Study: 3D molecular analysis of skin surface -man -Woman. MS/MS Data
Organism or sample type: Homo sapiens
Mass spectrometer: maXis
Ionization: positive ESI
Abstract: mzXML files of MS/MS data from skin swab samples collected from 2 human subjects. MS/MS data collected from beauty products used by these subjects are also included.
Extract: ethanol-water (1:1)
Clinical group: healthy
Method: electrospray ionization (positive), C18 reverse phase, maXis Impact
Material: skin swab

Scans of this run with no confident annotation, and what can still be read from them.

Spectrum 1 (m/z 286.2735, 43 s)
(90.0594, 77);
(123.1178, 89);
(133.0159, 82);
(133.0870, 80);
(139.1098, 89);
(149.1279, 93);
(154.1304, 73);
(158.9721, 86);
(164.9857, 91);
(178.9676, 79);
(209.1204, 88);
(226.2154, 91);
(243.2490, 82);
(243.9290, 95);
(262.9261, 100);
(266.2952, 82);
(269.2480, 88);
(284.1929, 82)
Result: Ion formula probably C17H36NO2+. Some main peaks are unassigned, so the spectrum may be mixed.

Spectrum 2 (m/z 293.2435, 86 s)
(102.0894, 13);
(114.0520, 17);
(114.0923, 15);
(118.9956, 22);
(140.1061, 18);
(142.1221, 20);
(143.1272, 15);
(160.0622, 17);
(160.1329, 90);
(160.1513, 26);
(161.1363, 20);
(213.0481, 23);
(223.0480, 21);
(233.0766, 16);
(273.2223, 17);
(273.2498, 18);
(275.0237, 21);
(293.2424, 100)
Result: [M+H]+ of C14H32N2O4; probably Edetol, CC(O)CN(CCN(CC(C)O)CC(C)O)CC(C)O or a near isomer.
